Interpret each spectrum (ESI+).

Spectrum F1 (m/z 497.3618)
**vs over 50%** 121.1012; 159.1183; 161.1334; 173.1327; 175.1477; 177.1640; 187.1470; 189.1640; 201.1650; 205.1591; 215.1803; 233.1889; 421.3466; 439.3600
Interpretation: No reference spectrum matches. No confident formula. Low-mass fragments fit 173.1327 C13H17+, 121.1012 C9H13+. Retention time: 5.9 min.

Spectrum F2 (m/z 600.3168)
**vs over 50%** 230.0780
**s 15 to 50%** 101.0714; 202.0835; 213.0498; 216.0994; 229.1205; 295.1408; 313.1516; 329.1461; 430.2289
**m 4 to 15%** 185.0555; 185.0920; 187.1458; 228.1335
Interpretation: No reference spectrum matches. No confident formula. Low-mass fragments fit 101.0714 C4H9N2O+. Retention time: 3.5 min.

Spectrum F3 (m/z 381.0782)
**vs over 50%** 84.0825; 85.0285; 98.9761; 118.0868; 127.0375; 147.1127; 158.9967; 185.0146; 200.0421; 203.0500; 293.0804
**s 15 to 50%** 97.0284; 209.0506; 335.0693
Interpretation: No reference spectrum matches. No confident formula. Low-mass fragments fit 147.1127 C6H15N2O2+, 118.0868 C5H12NO2+, 97.0284 C5H5O2+, 85.0285 C4H5O2+. Retention time: 0.2 min.

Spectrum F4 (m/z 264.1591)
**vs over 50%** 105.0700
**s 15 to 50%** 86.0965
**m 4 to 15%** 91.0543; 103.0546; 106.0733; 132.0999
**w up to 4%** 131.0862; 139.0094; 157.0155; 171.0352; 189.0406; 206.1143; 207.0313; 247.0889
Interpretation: Ion C15H22NO3+, likely [M+H]+ of C15H21NO3; structure open. This scan alone may not settle the call. Retention time: 4.7 min.
Annotated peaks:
m/z 86.0965 C5H12N+ loss of C10H10O3
m/z 91.0543 C7H7+ loss of C8H15NO3
m/z 103.0546 C8H7+ loss of C7H15NO3
m/z 105.0700 C8H9+ loss of C7H13NO3

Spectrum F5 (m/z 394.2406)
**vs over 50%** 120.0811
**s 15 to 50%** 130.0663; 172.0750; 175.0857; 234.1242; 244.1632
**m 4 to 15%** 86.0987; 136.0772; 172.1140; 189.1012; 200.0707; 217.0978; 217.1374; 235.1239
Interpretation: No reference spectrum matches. No confident formula. Low-mass fragments fit 120.0811 C8H10N+. Retention time: 3.2 min.

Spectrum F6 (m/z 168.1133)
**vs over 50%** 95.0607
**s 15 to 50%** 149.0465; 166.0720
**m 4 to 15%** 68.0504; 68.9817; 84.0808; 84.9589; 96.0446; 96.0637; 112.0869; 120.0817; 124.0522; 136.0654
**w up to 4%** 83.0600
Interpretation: Best ion formula, uncertain: C8H14N3O+. This spectrum alone may not be enough to confirm it. Retention time: 0.3 min.
Annotated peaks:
m/z 68.0504 C4H6N+ loss of C4H8N2O
m/z 84.0808 C5H10N+ loss of C3H4N2O
m/z 95.0607 C5H7N2+ loss of C3H7NO
m/z 96.0446 C5H6NO+ loss of C3H8N2
m/z 112.0869 C5H10N3+ loss of C3H4O

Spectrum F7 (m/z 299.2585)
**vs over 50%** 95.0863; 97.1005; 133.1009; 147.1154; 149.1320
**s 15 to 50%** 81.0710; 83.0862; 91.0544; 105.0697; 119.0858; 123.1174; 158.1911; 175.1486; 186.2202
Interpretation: A weak lead: FA 16:1;O ethyl ester, C18H34O3, [M+H]+. Retention time: 6.7 min.
Annotated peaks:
m/z 83.0862 C6H11+
m/z 91.0544 C7H7+
m/z 95.0863 C7H11+
m/z 97.1005 C7H13+
m/z 105.0697 C8H9+ loss of C10H26O3
m/z 119.0858 C9H11+ loss of C9H24O3
m/z 123.1174 C9H15+ loss of C9H20O3
m/z 133.1009 C10H13+ loss of C8H22O3
m/z 149.1320 C11H17+ loss of C7H18O3

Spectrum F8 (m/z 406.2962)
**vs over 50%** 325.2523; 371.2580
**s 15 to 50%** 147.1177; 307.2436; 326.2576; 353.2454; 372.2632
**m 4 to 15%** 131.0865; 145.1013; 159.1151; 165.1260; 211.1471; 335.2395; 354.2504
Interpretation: Composition C24H40NO4+; not identified further. This scan alone may not settle the call. Retention time: 5.7 min.
Annotated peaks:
m/z 131.0865 C10H11+
m/z 145.1013 C11H13+
m/z 147.1177 C11H15+
m/z 325.2523 C23H33O+ loss of CH7NO3
m/z 371.2580 C24H35O3+ loss of H2O + NH3

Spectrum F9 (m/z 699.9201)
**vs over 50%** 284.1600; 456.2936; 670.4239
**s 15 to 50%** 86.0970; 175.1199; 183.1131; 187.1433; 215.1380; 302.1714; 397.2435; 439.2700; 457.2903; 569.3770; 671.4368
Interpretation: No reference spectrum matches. No confident formula. Low-mass fragments fit 86.0970 C5H12N+. Retention time: 3.8 min.

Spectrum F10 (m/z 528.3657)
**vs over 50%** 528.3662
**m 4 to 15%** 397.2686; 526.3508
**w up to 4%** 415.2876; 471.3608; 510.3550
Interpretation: Composition C30H51NNaO5+; not identified further. Retention time: 6.2 min.

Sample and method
Organism: Acinonyx jubatus
Instrument: maXis
Health: unhealthy (liver necrosis syndrome or other condition)
Material: feces
Project: SEED - Cheetah diet / liver necrosis study
